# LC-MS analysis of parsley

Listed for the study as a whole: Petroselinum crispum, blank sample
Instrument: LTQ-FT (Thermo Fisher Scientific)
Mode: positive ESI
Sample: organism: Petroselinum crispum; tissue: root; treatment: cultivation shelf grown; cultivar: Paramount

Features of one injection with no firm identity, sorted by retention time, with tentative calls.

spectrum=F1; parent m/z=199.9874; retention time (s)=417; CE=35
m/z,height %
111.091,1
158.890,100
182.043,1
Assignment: Likely inorganic or metal-containing ion. A better scan would help confirm this. Confidence 0.78. The spectrum may be mixed.

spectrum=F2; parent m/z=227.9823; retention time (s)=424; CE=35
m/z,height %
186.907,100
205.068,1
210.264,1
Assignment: Likely inorganic or metal-containing ion. A better scan would help confirm this. Confidence 0.78.

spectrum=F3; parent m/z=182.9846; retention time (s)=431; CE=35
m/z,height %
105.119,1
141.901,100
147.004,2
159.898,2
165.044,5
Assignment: Likely inorganic or metal-containing ion. Confidence 0.65.

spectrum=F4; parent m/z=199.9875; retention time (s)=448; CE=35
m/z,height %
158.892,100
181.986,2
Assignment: Likely inorganic or metal-containing ion. A better scan would help confirm this. Confidence 0.78.

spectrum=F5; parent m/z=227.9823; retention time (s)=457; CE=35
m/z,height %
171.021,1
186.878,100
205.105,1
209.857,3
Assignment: Likely inorganic or metal-containing ion. Confidence 0.65.

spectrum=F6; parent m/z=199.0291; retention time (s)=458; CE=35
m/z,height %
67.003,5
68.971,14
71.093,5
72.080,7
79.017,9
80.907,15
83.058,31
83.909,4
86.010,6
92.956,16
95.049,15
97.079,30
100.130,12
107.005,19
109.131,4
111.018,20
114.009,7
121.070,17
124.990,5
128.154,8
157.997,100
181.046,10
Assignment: Low-mass fragments fit 95.049 C6H7O+. The spectrum may be mixed.

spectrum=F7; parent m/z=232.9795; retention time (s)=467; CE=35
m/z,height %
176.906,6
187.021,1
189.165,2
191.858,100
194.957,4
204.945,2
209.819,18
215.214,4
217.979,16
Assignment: Likely inorganic or metal-containing ion. A better scan would help confirm this. Confidence 0.78.

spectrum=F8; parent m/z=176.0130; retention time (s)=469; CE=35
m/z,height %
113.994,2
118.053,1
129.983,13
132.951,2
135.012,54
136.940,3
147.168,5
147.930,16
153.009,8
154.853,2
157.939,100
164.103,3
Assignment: Likely inorganic or metal-containing ion. A better scan would help confirm this. Confidence 0.78.

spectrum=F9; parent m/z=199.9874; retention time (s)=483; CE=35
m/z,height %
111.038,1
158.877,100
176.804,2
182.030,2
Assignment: Likely inorganic or metal-containing ion. Confidence 0.65.

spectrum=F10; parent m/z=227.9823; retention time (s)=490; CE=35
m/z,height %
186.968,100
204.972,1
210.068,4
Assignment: Likely inorganic or metal-containing ion. A better scan would help confirm this. Confidence 0.78.

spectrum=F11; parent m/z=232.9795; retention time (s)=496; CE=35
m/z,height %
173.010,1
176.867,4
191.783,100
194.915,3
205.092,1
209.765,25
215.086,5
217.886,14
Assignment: Likely inorganic or metal-containing ion. Confidence 0.65.

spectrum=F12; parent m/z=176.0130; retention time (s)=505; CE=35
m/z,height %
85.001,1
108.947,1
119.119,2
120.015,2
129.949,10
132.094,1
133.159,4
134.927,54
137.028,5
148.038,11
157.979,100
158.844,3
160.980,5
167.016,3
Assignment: Likely inorganic or metal-containing ion. Confidence 0.65.

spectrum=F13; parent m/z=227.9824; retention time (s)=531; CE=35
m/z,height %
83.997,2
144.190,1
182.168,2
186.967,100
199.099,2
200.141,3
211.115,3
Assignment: Likely inorganic or metal-containing ion. A better scan would help confirm this. Confidence 0.78.

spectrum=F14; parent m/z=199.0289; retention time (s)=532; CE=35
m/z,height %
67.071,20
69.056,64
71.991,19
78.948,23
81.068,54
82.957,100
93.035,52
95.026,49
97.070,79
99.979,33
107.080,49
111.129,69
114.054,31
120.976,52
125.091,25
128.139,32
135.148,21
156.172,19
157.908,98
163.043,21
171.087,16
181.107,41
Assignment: Not annotated. The spectrum may be mixed.

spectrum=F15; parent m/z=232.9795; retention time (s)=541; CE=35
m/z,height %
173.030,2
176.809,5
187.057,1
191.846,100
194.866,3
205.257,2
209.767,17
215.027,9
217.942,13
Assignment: Likely inorganic or metal-containing ion. Confidence 0.80.

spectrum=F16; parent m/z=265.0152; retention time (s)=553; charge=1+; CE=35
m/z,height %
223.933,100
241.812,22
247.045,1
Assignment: Likely inorganic or metal-containing ion. A better scan would help confirm this. Confidence 0.78.

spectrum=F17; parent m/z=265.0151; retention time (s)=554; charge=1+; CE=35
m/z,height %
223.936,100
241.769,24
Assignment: Likely inorganic or metal-containing ion. A better scan would help confirm this. Confidence 0.78.

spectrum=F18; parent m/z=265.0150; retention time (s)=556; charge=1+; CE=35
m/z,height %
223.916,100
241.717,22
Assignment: Likely inorganic or metal-containing ion. A better scan would help confirm this. Confidence 0.78.

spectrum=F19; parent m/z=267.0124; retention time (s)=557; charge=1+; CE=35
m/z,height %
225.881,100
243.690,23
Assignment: Likely inorganic or metal-containing ion. A better scan would help confirm this. Confidence 0.78.

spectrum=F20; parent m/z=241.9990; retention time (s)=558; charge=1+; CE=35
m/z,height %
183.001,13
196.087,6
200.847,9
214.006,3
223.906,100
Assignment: Likely inorganic or metal-containing ion. Confidence 0.65.

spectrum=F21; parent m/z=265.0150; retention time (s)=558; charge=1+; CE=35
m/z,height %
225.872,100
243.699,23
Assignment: Likely inorganic or metal-containing ion. A better scan would help confirm this. Confidence 0.78.

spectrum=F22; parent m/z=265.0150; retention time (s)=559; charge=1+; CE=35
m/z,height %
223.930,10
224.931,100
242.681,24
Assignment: Likely inorganic or metal-containing ion. A better scan would help confirm this. Confidence 0.78.
